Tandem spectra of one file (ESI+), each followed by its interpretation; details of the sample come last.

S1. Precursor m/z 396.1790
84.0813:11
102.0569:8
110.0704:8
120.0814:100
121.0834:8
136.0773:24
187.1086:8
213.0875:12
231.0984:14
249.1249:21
C18H26N3O7+; most likely C18H25N3O7 as [M+H]+. No structure assigned. This scan alone may not settle the call. RT = 166 s.
Peak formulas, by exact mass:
  249.1249: C13H17N2O3+
  231.0984: C9H15N2O5+
  213.0875: C9H13N2O4+
  187.1086: C8H15N2O3+
  136.0773: C8H10NO+
  120.0814: C8H10N+
  110.0704: C5H8N3+
  102.0569: C4H8NO2+
  84.0813: C5H10N+
Possible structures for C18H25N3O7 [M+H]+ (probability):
  Phe-Glu-Thr, CC(O)C(NC(=O)C(CCC(=O)O)NC(=O)C(N)Cc1ccccc1)C(=O)O: 0.29
  Glu-Phe-Thr, CC(O)C(NC(=O)C(Cc1ccccc1)NC(=O)C(N)CCC(=O)O)C(=O)O: 0.14
  not listed: 0.57

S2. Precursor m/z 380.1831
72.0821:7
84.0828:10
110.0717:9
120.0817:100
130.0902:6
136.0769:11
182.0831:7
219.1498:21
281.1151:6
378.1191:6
C18H26N3O6+; most likely C18H25N3O6 as [M+H]+. No structure assigned. RT = 168 s.
Peak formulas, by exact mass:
  281.1151: C13H17N2O5+ (C5H9NO lost)
  219.1498: C13H19N2O+
  182.0831: C9H12NO3+
  136.0769: C8H10NO+
  120.0817: C8H10N+
  110.0717: C5H8N3+
  84.0828: C5H10N+
  72.0821: C4H10N+
Possible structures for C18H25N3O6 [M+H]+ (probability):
  Val-Phe-Asp, CC(C)C(N)C(=O)NC(Cc1ccccc1)C(=O)NC(CC(=O)O)C(=O)O: 0.20
  not listed: 0.80

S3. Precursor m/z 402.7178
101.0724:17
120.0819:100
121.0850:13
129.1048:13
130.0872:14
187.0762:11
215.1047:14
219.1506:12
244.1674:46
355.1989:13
Low-mass fragments fit 129.1048 C6H13N2O+, 120.0819 C8H10N+, 101.0724 C4H9N2O+. Often a marker: 120.0819 (phenylalanine immonium); isomers are possible. No confident formula. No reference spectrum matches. RT = 170 s

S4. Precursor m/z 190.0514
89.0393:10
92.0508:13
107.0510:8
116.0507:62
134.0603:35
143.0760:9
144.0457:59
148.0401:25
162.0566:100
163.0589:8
Reads as metal adduct ion. RT = 172 s

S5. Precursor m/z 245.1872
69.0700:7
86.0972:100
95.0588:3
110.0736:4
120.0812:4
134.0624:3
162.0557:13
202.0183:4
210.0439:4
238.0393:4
[M+H]+ of C12H24N2O3; a weak lead is H-Leu-Ile-OH, CCC(C)C(NC(=O)C(N)CC(C)C)C(=O)O or something close to it. RT = 174 s.
Peak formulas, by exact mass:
  86.0972: C5H12N+
  69.0700: C5H9+
Possible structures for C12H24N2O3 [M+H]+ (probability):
  Isoleucylisoleucine, CCC(C)C(N)C(=O)NC(C(=O)O)C(C)CC: 0.11
  H-Leu-Ile-OH, CCC(C)C(NC(=O)C(N)CC(C)C)C(=O)O: 0.04
  not listed: 0.85

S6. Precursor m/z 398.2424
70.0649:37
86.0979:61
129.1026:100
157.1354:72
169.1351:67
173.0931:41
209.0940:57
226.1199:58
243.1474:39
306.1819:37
Low-mass fragments fit 86.0979 C5H12N+, 70.0649 C4H8N+. Often a marker: 86.0979 (leucine or isoleucine immonium), 70.0649 (proline immonium); isomers are possible. No confident formula. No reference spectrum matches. RT = 174 s

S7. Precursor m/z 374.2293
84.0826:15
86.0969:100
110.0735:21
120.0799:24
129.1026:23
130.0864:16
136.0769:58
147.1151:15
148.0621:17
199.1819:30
C17H32N3O6+; most likely C17H31N3O6 as [M+H]+. No structure assigned. This scan alone may not settle the call. RT = 175 s.
Peak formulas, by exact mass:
  199.1819: C11H23N2O+
  148.0621: C5H10NO4+
  147.1151: C6H15N2O2+
  136.0769: C8H10NO+
  130.0864: C6H12NO2+
  129.1026: C6H13N2O+
  120.0799: C8H10N+
  86.0969: C5H12N+
  84.0826: C5H10N+
Possible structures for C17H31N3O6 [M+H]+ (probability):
  Leu-Leu-Glu, CC(C)CC(N)C(=O)NC(CC(C)C)C(=O)NC(CCC(=O)O)C(=O)O: 0.07
  Ile-Ile-Glu, CCC(C)C(N)C(=O)NC(C(=O)NC(CCC(=O)O)C(=O)O)C(C)CC: 0.04
  not listed: 0.89

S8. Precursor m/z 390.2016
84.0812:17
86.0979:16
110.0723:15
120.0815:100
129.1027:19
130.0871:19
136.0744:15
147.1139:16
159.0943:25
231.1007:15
Low-mass fragments fit 86.0979 C5H12N+, 84.0812 C5H10N+. Often a marker: 86.0979 (leucine or isoleucine immonium), 84.0812 (lysine or pipecolate immonium); isomers are possible. No confident formula. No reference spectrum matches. RT = 175 s

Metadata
Source: Mus musculus
Instrument: maXis
Preparation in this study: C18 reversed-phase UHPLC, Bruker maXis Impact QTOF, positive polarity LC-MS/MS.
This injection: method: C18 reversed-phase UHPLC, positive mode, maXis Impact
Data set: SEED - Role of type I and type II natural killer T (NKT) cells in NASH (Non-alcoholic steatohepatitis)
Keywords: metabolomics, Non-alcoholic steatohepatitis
